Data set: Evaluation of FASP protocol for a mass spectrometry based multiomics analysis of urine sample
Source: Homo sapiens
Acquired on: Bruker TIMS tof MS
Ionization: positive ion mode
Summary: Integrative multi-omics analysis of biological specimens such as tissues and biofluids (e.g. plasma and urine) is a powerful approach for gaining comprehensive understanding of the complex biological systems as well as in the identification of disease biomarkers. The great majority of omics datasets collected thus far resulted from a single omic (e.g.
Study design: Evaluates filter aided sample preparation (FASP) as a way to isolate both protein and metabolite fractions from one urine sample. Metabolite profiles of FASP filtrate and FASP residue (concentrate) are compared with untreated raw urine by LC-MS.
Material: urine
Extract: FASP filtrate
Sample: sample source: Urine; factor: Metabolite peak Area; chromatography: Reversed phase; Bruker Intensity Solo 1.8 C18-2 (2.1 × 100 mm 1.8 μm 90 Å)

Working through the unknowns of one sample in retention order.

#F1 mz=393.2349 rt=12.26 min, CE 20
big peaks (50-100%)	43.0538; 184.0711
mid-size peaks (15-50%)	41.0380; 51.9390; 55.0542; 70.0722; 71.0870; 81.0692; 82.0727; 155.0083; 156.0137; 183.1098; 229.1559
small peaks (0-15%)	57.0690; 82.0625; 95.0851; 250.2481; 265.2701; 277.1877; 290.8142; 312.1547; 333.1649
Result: By mass alone: 71.0870 C5H11+, 57.0690 C4H9+, 55.0542 C4H7+, 43.0538 C3H7+, 41.0380 C3H5+. Candidate ion formulas, none certain: C21H33N2O5+, score 0.16.

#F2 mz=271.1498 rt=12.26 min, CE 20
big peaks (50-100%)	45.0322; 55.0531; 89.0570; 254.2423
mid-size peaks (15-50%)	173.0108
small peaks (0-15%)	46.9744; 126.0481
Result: By mass alone: 55.0531 C4H7+, 45.0322 C2H5O+.

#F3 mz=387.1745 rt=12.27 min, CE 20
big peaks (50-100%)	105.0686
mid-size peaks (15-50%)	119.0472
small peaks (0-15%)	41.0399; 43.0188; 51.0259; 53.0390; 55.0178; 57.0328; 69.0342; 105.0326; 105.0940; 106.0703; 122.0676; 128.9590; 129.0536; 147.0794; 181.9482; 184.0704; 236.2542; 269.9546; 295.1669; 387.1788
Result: Ion C22H27O6+, likely [M+H]+ of C22H26O6; structure open. This scan alone may not settle the call. Confidence 0.85.
Ranked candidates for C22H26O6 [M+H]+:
Cc1ccc(C2OC3COC(c4ccc(C)cc4)OC3C(C(O)CO)O2)cc1 0.46
Cc1ccc(C2OCC(C3OC(c4ccc(C)cc4)OC3C(O)CO)O2)cc1 0.05
Cc1ccc(C2OCC(C(O)C(O)C3COC(c4ccc(C)cc4)O3)O2)cc1 0.03
something else 0.46
Annotated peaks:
41.0399 C3H5+
43.0188 C2H3O+
53.0390 C4H5+
55.0178 C3H3O+
57.0328 C3H5O+
69.0342 C4H5O+
105.0326 C7H5O+
105.0686 C8H9+
119.0472 C8H7O+
129.0536 C6H9O3+
147.0794 C10H11O+
295.1669 C20H23O2+ loss of C2H4O4
387.1788 C22H27O6+ (precursor)

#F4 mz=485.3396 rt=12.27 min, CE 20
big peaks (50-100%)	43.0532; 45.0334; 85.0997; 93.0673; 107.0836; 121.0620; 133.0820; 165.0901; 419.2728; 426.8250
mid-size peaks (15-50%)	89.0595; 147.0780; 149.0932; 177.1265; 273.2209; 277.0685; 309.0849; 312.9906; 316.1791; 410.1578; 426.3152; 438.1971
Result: By mass alone: 89.0595 C4H9O2+, 85.0997 C6H13+, 45.0334 C2H5O+, 43.0532 C3H7+. Often a marker: 89.0595 (polyethylene glycol unit); isomers are possible.

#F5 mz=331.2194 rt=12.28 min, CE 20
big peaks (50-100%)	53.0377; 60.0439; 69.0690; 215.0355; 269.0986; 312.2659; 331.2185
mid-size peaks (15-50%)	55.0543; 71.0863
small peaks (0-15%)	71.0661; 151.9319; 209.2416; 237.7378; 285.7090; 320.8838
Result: By mass alone: 71.0863 C5H11+, 69.0690 C5H9+, 60.0439 C2H6NO+, 55.0543 C4H7+.

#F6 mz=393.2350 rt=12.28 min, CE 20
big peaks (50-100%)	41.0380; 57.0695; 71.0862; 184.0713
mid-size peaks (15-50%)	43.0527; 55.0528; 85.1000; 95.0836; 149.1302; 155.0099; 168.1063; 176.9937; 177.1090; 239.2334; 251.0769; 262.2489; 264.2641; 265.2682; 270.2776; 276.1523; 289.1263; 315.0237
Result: By mass alone: 85.1000 C6H13+, 71.0862 C5H11+, 57.0695 C4H9+, 55.0528 C4H7+, 43.0527 C3H7+, 41.0380 C3H5+.

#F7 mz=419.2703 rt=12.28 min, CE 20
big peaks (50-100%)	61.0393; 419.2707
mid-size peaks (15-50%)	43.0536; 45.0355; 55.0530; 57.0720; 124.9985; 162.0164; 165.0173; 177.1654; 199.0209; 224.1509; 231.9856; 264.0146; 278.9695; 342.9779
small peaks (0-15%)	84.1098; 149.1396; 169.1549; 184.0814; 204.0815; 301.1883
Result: By mass alone: 149.1396 C5H17N4O+, 55.0530 C4H7+, 43.0536 C3H7+.

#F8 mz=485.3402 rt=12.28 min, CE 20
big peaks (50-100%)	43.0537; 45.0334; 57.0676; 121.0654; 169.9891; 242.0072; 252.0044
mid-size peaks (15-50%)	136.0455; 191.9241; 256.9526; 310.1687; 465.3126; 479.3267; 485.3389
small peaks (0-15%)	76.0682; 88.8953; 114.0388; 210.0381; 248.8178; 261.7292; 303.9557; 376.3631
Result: By mass alone: 45.0334 C2H5O+, 43.0537 C3H7+.

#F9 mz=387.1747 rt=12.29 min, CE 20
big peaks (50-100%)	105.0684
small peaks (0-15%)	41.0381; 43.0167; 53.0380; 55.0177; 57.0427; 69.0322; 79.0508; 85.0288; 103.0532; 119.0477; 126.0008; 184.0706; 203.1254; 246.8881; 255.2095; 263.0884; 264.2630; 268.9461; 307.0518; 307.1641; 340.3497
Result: Ion C22H27O6+, likely [M+H]+ of C22H26O6; structure open. This scan alone may not settle the call. Confidence 0.85.
Ranked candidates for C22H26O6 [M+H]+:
Cc1ccc(C2OC3COC(c4ccc(C)cc4)OC3C(C(O)CO)O2)cc1 0.46
Cc1ccc(C2OCC(C3OC(c4ccc(C)cc4)OC3C(O)CO)O2)cc1 0.05
Cc1ccc(C2OCC(C(O)C(O)C3COC(c4ccc(C)cc4)O3)O2)cc1 0.03
something else 0.46
Annotated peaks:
41.0381 C3H5+
55.0177 C3H3O+
69.0322 C4H5O+
103.0532 C8H7+
105.0684 C8H9+
119.0477 C8H7O+
203.1254 C10H19O4+ loss of C12H8O2
307.1641 C21H23O2+ loss of CH4O4

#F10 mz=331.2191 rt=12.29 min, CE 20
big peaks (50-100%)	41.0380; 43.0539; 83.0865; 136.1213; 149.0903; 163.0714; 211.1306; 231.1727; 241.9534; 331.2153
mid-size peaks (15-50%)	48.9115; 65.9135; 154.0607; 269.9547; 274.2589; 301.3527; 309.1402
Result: By mass alone: 83.0865 C6H11+, 43.0539 C3H7+, 41.0380 C3H5+.

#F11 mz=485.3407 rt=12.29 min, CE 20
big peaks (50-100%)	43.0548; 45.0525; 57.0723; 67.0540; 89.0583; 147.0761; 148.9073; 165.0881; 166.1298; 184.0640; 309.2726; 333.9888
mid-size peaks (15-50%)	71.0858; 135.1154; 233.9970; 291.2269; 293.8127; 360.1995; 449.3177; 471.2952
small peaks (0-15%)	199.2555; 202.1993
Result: Mass differences fit 2 H2O to 449.3177. By mass alone: 89.0583 C4H9O2+, 71.0858 C5H11+, 43.0548 C3H7+. Often a marker: 89.0583 (polyethylene glycol unit); isomers are possible.

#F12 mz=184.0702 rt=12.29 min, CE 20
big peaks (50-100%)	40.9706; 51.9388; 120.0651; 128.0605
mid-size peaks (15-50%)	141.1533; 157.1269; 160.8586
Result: Ion formula C5H15NO4P+; adduct and structure open. May be an in-source fragment. Much of the strong signal is not assigned to this ion.

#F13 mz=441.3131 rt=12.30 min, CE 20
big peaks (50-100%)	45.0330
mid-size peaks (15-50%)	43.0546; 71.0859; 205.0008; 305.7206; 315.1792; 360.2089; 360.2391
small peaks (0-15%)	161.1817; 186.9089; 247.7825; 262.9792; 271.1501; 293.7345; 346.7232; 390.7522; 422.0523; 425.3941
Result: By mass alone: 71.0859 C5H11+, 45.0330 C2H5O+, 43.0546 C3H7+.

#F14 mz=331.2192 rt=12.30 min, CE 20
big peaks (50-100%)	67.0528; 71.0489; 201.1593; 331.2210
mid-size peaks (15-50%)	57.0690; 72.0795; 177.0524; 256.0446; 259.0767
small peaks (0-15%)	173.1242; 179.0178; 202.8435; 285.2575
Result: By mass alone: 72.0795 C4H10N+, 57.0690 C4H9+. Candidate ion formulas, none certain: C16H31N2O5+, score 0.30.

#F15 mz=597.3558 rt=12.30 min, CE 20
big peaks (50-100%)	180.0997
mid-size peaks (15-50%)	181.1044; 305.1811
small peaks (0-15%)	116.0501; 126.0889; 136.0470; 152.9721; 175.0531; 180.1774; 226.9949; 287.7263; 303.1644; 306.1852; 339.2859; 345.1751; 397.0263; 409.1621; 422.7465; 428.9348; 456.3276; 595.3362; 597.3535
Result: [M+H]+ of C33H48N4O6; best candidate, uncertain: Stercobilinogen, CCC1C(=O)NC(Cc2[nH]c(Cc3[nH]c(CC4NC(=O)C(C)C4CC)c(C)c3CCC(=O)O)c(CCC(=O)O)c2C)C1C. Class: Tetrapyrroles and derivatives. This scan alone may not settle the call. Confidence 0.66.
Ranked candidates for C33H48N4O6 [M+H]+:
Stercobilinogen, CCC1C(=O)NC(Cc2[nH]c(Cc3[nH]c(CC4NC(=O)C(C)C4CC)c(C)c3CCC(=O)O)c(CCC(=O)O)c2C)C1C 0.66
something else 0.34
Annotated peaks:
116.0501 C8H6N+
303.1644 C12H23N4O5+
339.2859 C21H39O3+
409.1621 C24H25O6+ loss of C9H24N4

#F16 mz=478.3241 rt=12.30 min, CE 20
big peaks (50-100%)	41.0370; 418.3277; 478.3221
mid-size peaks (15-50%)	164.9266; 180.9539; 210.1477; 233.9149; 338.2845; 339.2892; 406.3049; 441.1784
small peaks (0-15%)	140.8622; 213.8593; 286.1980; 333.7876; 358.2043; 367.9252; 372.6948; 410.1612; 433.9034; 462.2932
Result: By mass alone: 41.0370 C3H5+. Candidate ion formulas, none certain: C24H49NO6P+, score 0.21.

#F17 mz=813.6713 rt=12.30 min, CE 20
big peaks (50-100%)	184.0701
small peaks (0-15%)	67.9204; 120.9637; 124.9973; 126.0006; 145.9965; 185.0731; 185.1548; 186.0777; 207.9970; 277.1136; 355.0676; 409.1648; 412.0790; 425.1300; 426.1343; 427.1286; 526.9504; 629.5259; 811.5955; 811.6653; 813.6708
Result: Ion formula C47H94N2O6P+; adduct and structure open.

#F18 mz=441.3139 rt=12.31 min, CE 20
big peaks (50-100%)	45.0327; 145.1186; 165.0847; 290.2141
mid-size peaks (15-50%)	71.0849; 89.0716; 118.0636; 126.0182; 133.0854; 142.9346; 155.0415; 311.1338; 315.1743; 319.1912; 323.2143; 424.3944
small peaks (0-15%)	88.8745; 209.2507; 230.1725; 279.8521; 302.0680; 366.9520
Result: By mass alone: 89.0716 C3H9N2O+, 71.0849 C5H11+, 45.0327 C2H5O+.

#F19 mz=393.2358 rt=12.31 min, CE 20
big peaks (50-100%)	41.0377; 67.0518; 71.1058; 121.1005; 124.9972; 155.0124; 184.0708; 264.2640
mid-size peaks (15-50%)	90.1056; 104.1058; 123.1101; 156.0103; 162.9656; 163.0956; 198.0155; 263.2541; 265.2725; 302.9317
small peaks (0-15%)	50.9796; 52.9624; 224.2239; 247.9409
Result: By mass alone: 104.1058 C5H14NO+, 41.0377 C3H5+. Often a marker: 104.1058 (choline); isomers are possible.

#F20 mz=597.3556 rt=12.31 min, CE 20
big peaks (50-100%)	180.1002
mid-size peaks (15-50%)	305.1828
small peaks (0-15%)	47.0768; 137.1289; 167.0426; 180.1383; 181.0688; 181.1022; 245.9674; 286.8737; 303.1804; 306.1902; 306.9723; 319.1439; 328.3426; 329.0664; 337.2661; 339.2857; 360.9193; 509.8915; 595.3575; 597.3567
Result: [M+H]+ of C33H48N4O6; best candidate, uncertain: Stercobilinogen, CCC1C(=O)NC(Cc2[nH]c(Cc3[nH]c(CC4NC(=O)C(C)C4CC)c(C)c3CCC(=O)O)c(CCC(=O)O)c2C)C1C. Class: Tetrapyrroles and derivatives. This scan alone may not settle the call. Confidence 0.66.
Ranked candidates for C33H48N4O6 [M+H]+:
Stercobilinogen, CCC1C(=O)NC(Cc2[nH]c(Cc3[nH]c(CC4NC(=O)C(C)C4CC)c(C)c3CCC(=O)O)c(CCC(=O)O)c2C)C1C 0.66
something else 0.34
Annotated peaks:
167.0426 C7H7N2O3+
180.1002 C10H14NO2+
306.1902 C14H28NO6+
597.3567 C33H49N4O6+ (precursor)

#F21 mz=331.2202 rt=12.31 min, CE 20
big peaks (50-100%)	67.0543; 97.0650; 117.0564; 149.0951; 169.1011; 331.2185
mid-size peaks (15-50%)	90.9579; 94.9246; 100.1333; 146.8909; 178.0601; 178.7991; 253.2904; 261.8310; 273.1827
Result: Candidate ion formulas, none certain: C16H31N2O5+, score 0.53. The first would be C16H30N2O5 as [M+H]+. Assuming C16H31N2O5+: assigned ions: 273.1827 C13H25N2O4+, 169.1011 C13H13+, 149.0951 C10H13O+, 97.0650 C6H9O+, 67.0543 C5H7+.

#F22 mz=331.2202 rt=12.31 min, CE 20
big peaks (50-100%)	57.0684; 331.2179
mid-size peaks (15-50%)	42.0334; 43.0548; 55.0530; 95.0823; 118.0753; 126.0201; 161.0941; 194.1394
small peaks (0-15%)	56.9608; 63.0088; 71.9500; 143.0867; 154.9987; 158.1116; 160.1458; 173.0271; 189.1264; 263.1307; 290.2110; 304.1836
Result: By mass alone: 57.0684 C4H9+, 55.0530 C4H7+, 43.0548 C3H7+, 42.0334 C2H4N+. Candidate ion formulas, none certain: C16H31N2O5+, score 0.28.
